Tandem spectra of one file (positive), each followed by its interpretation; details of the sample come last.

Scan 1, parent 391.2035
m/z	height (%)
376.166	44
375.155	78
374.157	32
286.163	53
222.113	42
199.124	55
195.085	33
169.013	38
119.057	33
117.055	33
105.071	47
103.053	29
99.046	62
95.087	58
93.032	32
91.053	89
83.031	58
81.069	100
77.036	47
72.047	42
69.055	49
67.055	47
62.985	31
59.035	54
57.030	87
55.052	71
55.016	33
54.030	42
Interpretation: Small ions: 67.055 C5H7+, 55.016 C3H3O+. No formula scored well. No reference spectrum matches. Eluted at 1.7 min.

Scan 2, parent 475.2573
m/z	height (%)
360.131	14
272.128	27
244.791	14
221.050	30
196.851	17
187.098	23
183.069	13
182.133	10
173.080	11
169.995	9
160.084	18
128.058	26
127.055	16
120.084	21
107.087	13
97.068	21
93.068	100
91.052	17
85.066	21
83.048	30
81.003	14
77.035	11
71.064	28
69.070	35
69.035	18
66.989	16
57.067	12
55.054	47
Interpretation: Small ions: 107.087 C8H11+, 85.066 C5H9O+, 69.070 C5H9+, 69.035 C4H5O+, 55.054 C4H7+. No formula scored well. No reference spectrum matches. Eluted at 1.7 min.

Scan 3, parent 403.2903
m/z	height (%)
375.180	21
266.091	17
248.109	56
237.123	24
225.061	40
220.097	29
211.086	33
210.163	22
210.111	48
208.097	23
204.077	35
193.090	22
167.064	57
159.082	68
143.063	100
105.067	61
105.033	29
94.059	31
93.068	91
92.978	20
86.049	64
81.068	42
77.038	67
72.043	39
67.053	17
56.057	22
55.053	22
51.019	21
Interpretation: Small ions: 72.043 C3H6NO+, 55.053 C4H7+. No formula scored well. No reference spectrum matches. Eluted at 2.3 min.

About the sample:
Species: Antarctic bacteria
MS platform: Agilent QTOF
Title: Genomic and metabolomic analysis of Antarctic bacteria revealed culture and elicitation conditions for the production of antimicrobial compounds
